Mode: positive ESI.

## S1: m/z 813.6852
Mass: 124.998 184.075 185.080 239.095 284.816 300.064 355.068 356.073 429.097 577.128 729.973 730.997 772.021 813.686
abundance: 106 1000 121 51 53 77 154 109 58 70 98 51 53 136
ion: [C4HN2O3+] [C12H10NO+] - - - - - - - - - - - [C47H94N2O6P+ precursor]
Result: Likely the lipid SM 42:2;O2 (C47H93N2O6P, [M+H]+). Estimated probability 0.78. Retention 13.4 min.

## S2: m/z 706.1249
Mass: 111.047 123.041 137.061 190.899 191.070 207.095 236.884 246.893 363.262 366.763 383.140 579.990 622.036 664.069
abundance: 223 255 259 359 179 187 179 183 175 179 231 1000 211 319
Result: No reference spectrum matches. No confident formula. Retention 13.4 min.

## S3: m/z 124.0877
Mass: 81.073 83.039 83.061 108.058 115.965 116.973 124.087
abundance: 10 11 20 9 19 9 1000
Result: Tentative composition C6H10N3+. This scan alone may not settle the call. Retention 13.4 min.

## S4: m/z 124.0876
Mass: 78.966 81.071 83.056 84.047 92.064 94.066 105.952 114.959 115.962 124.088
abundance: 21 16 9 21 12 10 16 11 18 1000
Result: Tentative composition C6H10N3+. This scan alone may not settle the call. Retention 13.5 min.

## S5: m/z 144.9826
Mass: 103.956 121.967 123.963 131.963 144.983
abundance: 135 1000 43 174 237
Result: Reads as inorganic or metal-containing ion. This scan alone may not settle the call. Estimated probability 0.74. Retention 13.5 min.

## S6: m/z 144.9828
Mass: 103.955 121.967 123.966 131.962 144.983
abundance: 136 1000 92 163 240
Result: Reads as inorganic or metal-containing ion. Estimated probability 0.80. Retention 13.6 min.

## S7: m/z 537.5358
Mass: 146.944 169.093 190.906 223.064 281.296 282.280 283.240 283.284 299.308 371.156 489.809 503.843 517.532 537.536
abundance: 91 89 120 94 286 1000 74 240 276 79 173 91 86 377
ion: - - - - [C18H37N2+] [C18H36NO+] - - - - - - - [C34H69N2O2+ precursor]
Result: C34H69N2O2+; most likely C34H68N2O2 as [M+H]+. No structure assigned. Estimated probability 0.73. Retention 13.6 min.
Structure candidates for C34H68N2O2 [M+H]+, most likely first: 0.29 N-[2-(hexadecanoylamino)ethyl]hexadecanamide, CCCCCCCCCCCCCCCC(=O)NCCNC(=O)CCCCCCCCCCCCCCC; 0.08 2-hexyl-N-[2-(2-hexyldecanoylamino)ethyl]decanamide, CCCCCCCCC(CCCCCC)C(=O)NCCNC(=O)C(CCCCCC)CCCCCCCC; 0.63 other

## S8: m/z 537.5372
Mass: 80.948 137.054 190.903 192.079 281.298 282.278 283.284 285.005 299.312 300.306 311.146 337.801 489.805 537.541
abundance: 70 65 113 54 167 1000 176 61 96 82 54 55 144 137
ion: - - - - - [C18H36NO+] - - - - - - - [C34H69N2O2+ precursor]
Result: Tentative composition C34H69N2O2+. Estimated probability 0.58. Retention 13.6 min.
Structure candidates for C34H68N2O2 [M+H]+, most likely first: 0.37 N-[2-(hexadecanoylamino)ethyl]hexadecanamide, CCCCCCCCCCCCCCCC(=O)NCCNC(=O)CCCCCCCCCCCCCCC; 0.63 other

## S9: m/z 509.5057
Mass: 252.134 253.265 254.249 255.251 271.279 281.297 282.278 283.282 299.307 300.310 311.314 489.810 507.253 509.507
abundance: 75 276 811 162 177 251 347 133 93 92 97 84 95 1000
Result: Tentative composition C32H65N2O2+. This scan alone may not settle the call. Retention 13.6 min.

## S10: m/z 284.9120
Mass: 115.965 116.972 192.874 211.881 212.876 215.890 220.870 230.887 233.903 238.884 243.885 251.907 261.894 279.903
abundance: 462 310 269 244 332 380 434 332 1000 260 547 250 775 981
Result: Reads as inorganic or metal-containing ion. Estimated probability 0.65. Retention 13.6 min.

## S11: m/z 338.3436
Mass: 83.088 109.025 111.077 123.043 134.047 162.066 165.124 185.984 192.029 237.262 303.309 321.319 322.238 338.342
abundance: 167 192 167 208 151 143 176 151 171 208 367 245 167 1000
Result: Tentative composition C22H44NO+. This scan alone may not settle the call. Much of the strong signal is not assigned to this ion. Retention 13.6 min.

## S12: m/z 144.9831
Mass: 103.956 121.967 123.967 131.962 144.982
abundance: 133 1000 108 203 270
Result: Likely chromium adduct ion: CrC2H7NO3+. This scan alone may not settle the call. Estimated probability 0.84. Retention 13.6 min.

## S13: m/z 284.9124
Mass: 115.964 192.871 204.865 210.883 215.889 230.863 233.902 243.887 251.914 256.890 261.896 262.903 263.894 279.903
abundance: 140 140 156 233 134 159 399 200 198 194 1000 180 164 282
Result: Reads as inorganic or metal-containing ion. Estimated probability 0.65. Retention 13.6 min.

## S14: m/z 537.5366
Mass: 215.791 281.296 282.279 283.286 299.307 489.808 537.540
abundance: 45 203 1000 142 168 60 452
ion: - [C18H37N2+] [C18H36NO+] - [C18H39N2O+] - [C34H69N2O2+ precursor]
Result: [M+H]+ of C34H68N2O2; a weak lead is N-[2-(hexadecanoylamino)ethyl]hexadecanamide, CCCCCCCCCCCCCCCC(=O)NCCNC(=O)CCCCCCCCCCCCCCC or something close to it. Likely class: Fatty Acyls. Estimated probability 0.68. Retention 13.6 min.
Structure candidates for C34H68N2O2 [M+H]+, most likely first: 0.68 N-[2-(hexadecanoylamino)ethyl]hexadecanamide, CCCCCCCCCCCCCCCC(=O)NCCNC(=O)CCCCCCCCCCCCCCC; 0.32 other

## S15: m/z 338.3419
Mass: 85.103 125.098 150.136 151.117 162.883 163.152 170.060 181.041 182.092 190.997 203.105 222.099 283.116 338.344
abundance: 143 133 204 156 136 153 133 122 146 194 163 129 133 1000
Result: Tentative composition C22H44NO+. This scan alone may not settle the call. Much of the strong signal is not assigned to this ion. Retention 13.6 min.

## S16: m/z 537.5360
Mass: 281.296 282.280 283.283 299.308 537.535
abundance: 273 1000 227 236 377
ion: [C18H37N2+] [C18H36NO+] - - [C34H69N2O2+ precursor]
Result: Tentative composition C34H69N2O2+. This scan alone may not settle the call. Estimated probability 0.82. Retention 13.7 min.
Structure candidates for C34H68N2O2 [M+H]+, most likely first: 0.21 N-[2-(hexadecanoylamino)ethyl]hexadecanamide, CCCCCCCCCCCCCCCC(=O)NCCNC(=O)CCCCCCCCCCCCCCC; 0.05 2-hexyl-N-[2-(2-hexyldecanoylamino)ethyl]decanamide, CCCCCCCCC(CCCCCC)C(=O)NCCNC(=O)C(CCCCCC)CCCCCCCC; 0.74 other

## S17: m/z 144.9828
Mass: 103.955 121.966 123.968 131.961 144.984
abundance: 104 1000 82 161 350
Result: Reads as inorganic or metal-containing ion. Estimated probability 0.80. Retention 13.7 min.

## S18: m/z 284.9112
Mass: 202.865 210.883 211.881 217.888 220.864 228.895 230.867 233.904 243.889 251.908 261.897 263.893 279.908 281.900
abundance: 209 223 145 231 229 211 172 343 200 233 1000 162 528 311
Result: Reads as inorganic or metal-containing ion. Estimated probability 0.65. Retention 13.7 min.

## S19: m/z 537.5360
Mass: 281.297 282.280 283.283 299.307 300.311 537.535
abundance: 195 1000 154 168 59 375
ion: - [C18H36NO+] - [C18H39N2O+] - [C34H69N2O2+ precursor]
Result: [M+H]+ of C34H68N2O2; a weak lead is N-[2-(hexadecanoylamino)ethyl]hexadecanamide, CCCCCCCCCCCCCCCC(=O)NCCNC(=O)CCCCCCCCCCCCCCC or something close to it. Likely class: Fatty Acyls. Estimated probability 0.68. Retention 13.7 min.
Structure candidates for C34H68N2O2 [M+H]+, most likely first: 0.68 N-[2-(hexadecanoylamino)ethyl]hexadecanamide, CCCCCCCCCCCCCCCC(=O)NCCNC(=O)CCCCCCCCCCCCCCC; 0.32 other

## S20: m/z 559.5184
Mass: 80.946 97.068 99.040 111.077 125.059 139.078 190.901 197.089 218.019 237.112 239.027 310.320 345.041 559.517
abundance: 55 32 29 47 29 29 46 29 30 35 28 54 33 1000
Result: Composition C34H68N2NaO2+; not identified further. This ion alone may not settle the call. Retention 13.7 min.

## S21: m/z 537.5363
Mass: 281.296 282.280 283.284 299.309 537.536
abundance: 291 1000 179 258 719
ion: [C18H37N2+] [C18H36NO+] - - [C34H69N2O2+ precursor]
Result: [M+H]+ of C34H68N2O2; a weak lead is N-[2-(hexadecanoylamino)ethyl]hexadecanamide, CCCCCCCCCCCCCCCC(=O)NCCNC(=O)CCCCCCCCCCCCCCC or something close to it. Likely class: Fatty Acyls. Estimated probability 0.68. Retention 13.7 min.
Structure candidates for C34H68N2O2 [M+H]+, most likely first: 0.68 N-[2-(hexadecanoylamino)ethyl]hexadecanamide, CCCCCCCCCCCCCCCC(=O)NCCNC(=O)CCCCCCCCCCCCCCC; 0.32 other

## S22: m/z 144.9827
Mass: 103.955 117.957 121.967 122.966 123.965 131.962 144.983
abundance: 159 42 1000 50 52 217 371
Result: Reads as inorganic or metal-containing ion. Estimated probability 0.80. Retention 13.7 min.

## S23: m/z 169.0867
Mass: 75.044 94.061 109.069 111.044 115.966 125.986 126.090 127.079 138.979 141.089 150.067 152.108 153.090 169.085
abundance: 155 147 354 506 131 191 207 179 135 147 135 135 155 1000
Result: Composition C9H13O3+; not identified further. This scan alone may not settle the call. Retention 13.7 min.

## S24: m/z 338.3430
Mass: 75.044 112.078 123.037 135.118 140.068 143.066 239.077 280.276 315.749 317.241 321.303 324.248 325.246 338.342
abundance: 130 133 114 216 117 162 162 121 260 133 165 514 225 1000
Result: Tentative composition C22H44NO+. This scan alone may not settle the call. Much of the strong signal is not assigned to this ion. Retention 13.7 min.

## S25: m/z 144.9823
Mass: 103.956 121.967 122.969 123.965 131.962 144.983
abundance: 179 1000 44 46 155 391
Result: Reads as inorganic or metal-containing ion. This scan alone may not settle the call. Estimated probability 0.78. Retention 13.7 min.

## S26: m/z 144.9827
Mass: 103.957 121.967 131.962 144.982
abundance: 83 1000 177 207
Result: Reads as inorganic or metal-containing ion. Estimated probability 0.80. Retention 13.7 min.

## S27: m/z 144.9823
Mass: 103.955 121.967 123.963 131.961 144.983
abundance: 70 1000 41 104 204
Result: Likely chromium adduct ion: CrC2H7NO3+. This scan alone may not settle the call. Estimated probability 0.79. Retention 13.8 min.

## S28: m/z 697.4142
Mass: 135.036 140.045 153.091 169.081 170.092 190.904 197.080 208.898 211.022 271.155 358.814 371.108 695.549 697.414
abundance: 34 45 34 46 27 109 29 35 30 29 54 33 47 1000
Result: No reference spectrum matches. No confident formula. Small ions: 170.092 C7H12N3O2+, 140.045 C5H6N3O2+. Retention 13.8 min.

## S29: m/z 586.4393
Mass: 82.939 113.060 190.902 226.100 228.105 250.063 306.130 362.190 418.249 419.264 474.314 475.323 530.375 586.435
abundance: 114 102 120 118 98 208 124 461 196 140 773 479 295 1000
ion: - - - - - [C12H13NO3P+] - [C20H29NO3P+] [C24H37NO3P+] - [C28H45NO3P+] [C28H46NO3P+•] [C32H53NO3P+] [C36H61NO3P+ precursor]
Result: C36H61NO3P+; most likely C36H60NO3P as [M+H]+. No structure assigned. Likely class: Benzene and substituted derivatives. This scan alone may not settle the call. Estimated probability 0.73. Retention 13.8 min.

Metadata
Acquired on: maXis 4G
Study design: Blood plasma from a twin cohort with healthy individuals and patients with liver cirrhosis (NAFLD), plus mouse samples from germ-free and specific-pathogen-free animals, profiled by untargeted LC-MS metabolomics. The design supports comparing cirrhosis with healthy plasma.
Run details: run type: blank
Data set: Nobel twin study blood plasma
